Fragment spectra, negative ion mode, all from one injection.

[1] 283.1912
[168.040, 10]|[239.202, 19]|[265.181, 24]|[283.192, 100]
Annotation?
Ion formula probably C16H27O4-. (p = 0.84). tR 11 s. Energy setting: 25.
Assigned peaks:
239.202 C15H27O2- (loss of CO2)
265.181 C16H25O3- (loss of H2O)
283.192 C16H27O4- precursor

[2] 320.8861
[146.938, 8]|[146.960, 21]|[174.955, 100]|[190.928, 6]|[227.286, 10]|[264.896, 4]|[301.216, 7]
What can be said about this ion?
Reads as inorganic or metal-containing ion. (p = 0.80). tR 12 s. Energy setting: 25.

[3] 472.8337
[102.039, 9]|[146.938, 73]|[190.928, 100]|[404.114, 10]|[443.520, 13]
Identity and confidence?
Reads as inorganic or metal-containing ion. (p = 0.65). tR 12 s. Energy setting: 25.

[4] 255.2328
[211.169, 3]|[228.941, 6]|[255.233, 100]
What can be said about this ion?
Ion formula probably C16H31O2-. This scan alone may not settle the call. tR 12 s. Energy setting: 25.

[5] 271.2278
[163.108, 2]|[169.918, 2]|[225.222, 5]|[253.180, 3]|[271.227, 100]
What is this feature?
Ion formula C16H31O3-; adduct and structure open. tR 12 s. Energy setting: 25.

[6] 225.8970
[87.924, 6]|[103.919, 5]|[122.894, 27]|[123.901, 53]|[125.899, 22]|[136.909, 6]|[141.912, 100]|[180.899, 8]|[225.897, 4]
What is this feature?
Reads as inorganic or metal-containing ion. (p = 0.80). tR 13 s. Energy setting: 25.

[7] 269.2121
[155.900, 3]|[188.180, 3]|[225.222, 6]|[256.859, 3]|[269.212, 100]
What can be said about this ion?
Ion formula probably C16H29O3-. tR 13 s. Energy setting: 25.

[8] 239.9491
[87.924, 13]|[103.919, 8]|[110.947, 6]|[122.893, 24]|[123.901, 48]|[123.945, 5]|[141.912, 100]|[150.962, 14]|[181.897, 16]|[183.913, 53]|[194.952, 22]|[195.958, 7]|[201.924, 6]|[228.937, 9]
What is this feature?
Reads as inorganic or metal-containing ion. (p = 0.80). tR 13 s. Energy setting: 25.

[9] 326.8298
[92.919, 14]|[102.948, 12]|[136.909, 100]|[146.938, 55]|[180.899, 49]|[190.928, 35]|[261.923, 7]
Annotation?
Reads as inorganic or metal-containing ion. (p = 0.80) The spectrum may be mixed. tR 13 s. Energy setting: 25.

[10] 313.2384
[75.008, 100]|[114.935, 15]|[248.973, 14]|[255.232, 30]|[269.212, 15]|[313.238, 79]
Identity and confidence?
Ion formula probably C18H33O4-. This scan alone may not settle the call. tR 14 s. Energy setting: 25.

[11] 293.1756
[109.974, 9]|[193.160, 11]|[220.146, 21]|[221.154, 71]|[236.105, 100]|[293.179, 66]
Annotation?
Ranked ion formulas (unconfirmed): C17H25O4- (score 0.82, explains 90%). Assuming C17H25O4-: fragments: 221.154 C14H21O2-, 193.160 C13H21O-. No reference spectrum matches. tR 14 s. Energy setting: 25.

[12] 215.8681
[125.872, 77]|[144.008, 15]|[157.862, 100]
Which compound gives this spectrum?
Reads as inorganic or metal-containing ion. This scan alone may not settle the call. (p = 0.78) The spectrum may be mixed. tR 14 s. Energy setting: 25.

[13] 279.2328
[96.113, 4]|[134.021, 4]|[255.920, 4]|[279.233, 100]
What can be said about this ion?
Ion formula probably C18H31O2-. tR 15 s. Energy setting: 25.

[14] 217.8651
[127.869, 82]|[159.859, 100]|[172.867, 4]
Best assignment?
Reads as inorganic or metal-containing ion. (p = 0.80). tR 15 s. Energy setting: 25.

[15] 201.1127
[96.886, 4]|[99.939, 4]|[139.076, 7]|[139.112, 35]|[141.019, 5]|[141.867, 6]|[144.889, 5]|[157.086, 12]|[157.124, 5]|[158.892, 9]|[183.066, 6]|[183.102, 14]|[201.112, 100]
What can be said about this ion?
Ion formula C10H17O4-; adduct and structure open. This scan alone may not settle the call. (p = 0.90). tR 15 s. Energy setting: 25.
Assigned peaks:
139.076 C8H11O2- (loss of C2H6O2)
139.112 C9H15O- (loss of CH2O3)
157.086 C8H13O3- (loss of C2H4O)
157.124 C9H17O2- (loss of CO2)
183.102 C10H15O3- (loss of H2O)
201.112 C10H17O4- precursor

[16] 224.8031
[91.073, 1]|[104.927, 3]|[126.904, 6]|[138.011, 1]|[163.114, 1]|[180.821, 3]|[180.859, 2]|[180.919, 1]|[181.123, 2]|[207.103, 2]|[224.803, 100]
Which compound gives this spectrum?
Reads as inorganic or metal-containing ion. (p = 0.80). tR 15 s. Energy setting: 25.

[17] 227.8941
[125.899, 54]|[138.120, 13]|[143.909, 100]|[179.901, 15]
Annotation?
Reads as inorganic or metal-containing ion. (p = 0.65). tR 16 s. Energy setting: 25.

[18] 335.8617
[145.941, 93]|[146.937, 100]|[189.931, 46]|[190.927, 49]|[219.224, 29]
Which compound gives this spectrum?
Reads as inorganic or metal-containing ion. (p = 0.80). tR 16 s. Energy setting: 25.

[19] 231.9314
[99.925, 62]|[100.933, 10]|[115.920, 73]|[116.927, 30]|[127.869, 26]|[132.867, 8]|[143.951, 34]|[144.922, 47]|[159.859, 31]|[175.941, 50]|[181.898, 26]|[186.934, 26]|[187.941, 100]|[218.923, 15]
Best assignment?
Reads as inorganic or metal-containing ion. (p = 0.80). tR 17 s. Energy setting: 25.

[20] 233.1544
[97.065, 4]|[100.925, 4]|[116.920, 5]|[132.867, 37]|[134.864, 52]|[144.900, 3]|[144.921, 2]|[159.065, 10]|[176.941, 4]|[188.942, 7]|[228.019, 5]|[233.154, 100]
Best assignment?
Reads as inorganic or metal-containing ion. (p = 0.80) The spectrum may be mixed. tR 17 s. Energy setting: 25.

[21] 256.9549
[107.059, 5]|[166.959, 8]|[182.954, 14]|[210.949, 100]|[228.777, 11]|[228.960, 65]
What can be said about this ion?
Reads as inorganic or metal-containing ion. (p = 0.80) The spectrum may be mixed. tR 17 s. Energy setting: 25.

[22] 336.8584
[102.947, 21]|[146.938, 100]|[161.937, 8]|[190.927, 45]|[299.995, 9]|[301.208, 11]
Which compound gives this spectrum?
Reads as inorganic or metal-containing ion. (p = 0.80). tR 18 s. Energy setting: 25.

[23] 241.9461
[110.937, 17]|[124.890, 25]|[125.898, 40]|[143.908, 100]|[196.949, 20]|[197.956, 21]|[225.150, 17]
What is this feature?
Reads as inorganic or metal-containing ion. (p = 0.80). tR 18 s. Energy setting: 25.

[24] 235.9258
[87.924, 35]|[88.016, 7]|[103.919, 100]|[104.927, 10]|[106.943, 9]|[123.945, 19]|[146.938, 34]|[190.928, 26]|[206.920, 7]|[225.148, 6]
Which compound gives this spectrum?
Reads as inorganic or metal-containing ion. (p = 0.80). tR 18 s. Energy setting: 25.

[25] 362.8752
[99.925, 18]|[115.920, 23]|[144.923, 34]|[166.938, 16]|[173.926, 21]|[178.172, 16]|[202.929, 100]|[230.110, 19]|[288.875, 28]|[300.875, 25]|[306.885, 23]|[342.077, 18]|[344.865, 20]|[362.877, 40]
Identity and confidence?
Reads as inorganic or metal-containing ion. (p = 0.80). tR 18 s. Energy setting: 25.

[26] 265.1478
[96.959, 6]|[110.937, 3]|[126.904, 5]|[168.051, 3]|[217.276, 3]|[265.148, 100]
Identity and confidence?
Ion formula probably C12H25O4S-. tR 18 s. Energy setting: 25.

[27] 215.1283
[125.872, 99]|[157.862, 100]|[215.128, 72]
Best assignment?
Ion formula probably C11H19O4-. Another ion of the same compound would help confirm this. The spectrum may be mixed. tR 18 s. Energy setting: 25.

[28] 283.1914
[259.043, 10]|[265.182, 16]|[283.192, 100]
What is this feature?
Ion formula probably C16H27O4-. This scan alone may not settle the call. tR 18 s. Energy setting: 25.

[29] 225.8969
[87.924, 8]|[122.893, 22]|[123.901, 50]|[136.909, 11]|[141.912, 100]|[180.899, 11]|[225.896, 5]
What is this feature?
Reads as inorganic or metal-containing ion. (p = 0.80). tR 20 s. Energy setting: 25.

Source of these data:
Species: Mus musculus
Mass spectrometer: Thermo Q Exactive Plus Orbitrap
Material: liver
Treatment: 24 h fasting, no NAC
Method: negative mode, reversed phase C18
Genotype: wild type
Run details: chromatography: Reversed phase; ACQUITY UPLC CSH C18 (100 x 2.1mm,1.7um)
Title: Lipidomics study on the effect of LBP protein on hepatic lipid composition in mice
